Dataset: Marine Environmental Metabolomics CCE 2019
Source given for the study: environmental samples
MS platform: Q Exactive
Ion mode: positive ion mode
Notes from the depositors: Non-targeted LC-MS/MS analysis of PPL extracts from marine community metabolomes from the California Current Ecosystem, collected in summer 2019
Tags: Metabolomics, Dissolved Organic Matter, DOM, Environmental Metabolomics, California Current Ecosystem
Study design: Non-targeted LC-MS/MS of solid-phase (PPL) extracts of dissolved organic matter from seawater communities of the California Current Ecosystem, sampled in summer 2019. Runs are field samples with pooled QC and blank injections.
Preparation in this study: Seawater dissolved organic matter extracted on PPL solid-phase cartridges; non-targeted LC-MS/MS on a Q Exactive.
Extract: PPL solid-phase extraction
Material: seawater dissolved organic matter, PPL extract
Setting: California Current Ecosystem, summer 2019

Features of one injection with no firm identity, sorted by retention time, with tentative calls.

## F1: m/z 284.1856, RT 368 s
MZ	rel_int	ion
81.0706	33	C6H9+
137.0963	32	C9H13O+
185.0363	31
221.1177	62	C13H17O3+ (loss of C2H9NO)
239.1279	100	C13H19O4+ (loss of C2H7N)
249.1127	32
249.1489	36	C15H21O3+ (loss of H2O + NH3)
267.0186	64
267.1235	43
267.1594	40	C15H23O4+ (loss of NH3)
Annotation?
Likely formula C15H22O4 ([M+NH4]+, ion C15H26NO4+). (p = 0.76)

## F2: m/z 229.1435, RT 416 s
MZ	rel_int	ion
81.0705	27	C6H9+
91.0548	13	C7H7+
105.0703	20	C8H9+
119.0858	20	C9H11+
123.1171	18	C9H15+
147.1169	100	C11H15+ (loss of CH6O4)
157.1013	23	C12H13+ (loss of H8O4)
165.1274	46	C11H17O+ (loss of CH2O2 + H2O)
175.1119	22	C12H15O+ (loss of 3 H2O)
229.1435	79	precursor
What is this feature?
Likely the lipid FA 12:2;O2 (C12H20O4, [M+H]+). (p = 0.76)

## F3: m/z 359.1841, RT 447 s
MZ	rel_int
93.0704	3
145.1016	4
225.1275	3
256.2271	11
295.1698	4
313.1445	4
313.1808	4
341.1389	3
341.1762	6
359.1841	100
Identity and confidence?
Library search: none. No confident formula. Losses from the precursor: CH2O2 to 313.1808, C2H6O to 313.1445, CH2O2 + H2O to 295.1698. Fragments with one fitting formula: 93.0704 C7H9+.

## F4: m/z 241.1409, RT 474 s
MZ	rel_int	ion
93.0706	12	C7H9+
95.0862	12	C7H11+
107.0860	17	C8H11+
109.1015	11	C8H13+
121.1016	20	C9H13+
135.1168	17	C10H15+
163.1120	14	C11H15O+ (loss of H7NaO3)
209.1175	24
223.1692	33
241.1415	100	precursor
What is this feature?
The ion is C11H22NaO4+. Likely class: Fatty Acyls. Another ion of the same compound would help confirm this. (p = 0.96)

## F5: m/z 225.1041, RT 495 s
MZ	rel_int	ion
109.1016	100	C8H13+
143.0259	89	C7H8ClO+ (loss of C6H10)
147.0806	17	C10H11O+ (loss of C3H7Cl)
147.1168	25	C11H15+ (loss of C2H3ClO)
165.0464	16	C10H10Cl+ (loss of C3H8O)
169.0415	34	C9H10ClO+ (loss of C4H8)
171.1169	36	C13H15+ (loss of H3ClO)
189.1275	41	C13H17O+ (loss of HCl)
207.0934	18	C13H16Cl+ (loss of H2O)
225.1051	27	precursor
Annotation?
Likely formula C13H17ClO ([M+H]+, ion C13H18ClO+). (p = 0.79)

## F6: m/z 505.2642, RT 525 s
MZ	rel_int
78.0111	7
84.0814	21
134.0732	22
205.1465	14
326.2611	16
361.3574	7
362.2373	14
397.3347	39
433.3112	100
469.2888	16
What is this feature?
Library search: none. No confident formula. Losses from the precursor: HCl to 469.2888. Fragments with one fitting formula: 84.0814 C5H10N+. Commonly read as 84.0814 (lysine or pipecolate immonium), though other structures fit.

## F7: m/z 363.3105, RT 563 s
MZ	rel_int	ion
81.0705	95	C6H9+
83.0861	63	C6H11+
95.0861	100	C7H11+
97.1017	37	C7H13+
107.0860	37	C8H11+
109.1015	82	C8H13+
123.1172	51	C9H15+
133.1014	36
149.0960	36	C10H13O+
345.2065	43
Identity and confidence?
Best ion formula, uncertain: C20H43O5+. This spectrum alone may not be enough to confirm it. (p = 0.59).
Ranked candidates for C20H42O5 [M+H]+: 3,6,9,12-Tetraoxatetracosan-1-ol, CCCCCCCCCCCCOCCOCCOCCOCCO: 0.37 | other: 0.63

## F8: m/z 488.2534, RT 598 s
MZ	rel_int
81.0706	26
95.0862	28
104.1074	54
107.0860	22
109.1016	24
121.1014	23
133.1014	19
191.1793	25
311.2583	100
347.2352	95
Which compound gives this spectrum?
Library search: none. No confident formula. Losses from the precursor: C2H8NO4P to 347.2352. Fragments with one fitting formula: 121.1014 C9H13+, 109.1016 C8H13+, 107.0860 C8H11+, 104.1074 C5H14NO+, 95.0862 C7H11+, 81.0706 C6H9+. Commonly read as 104.1074 (choline), though other structures fit.
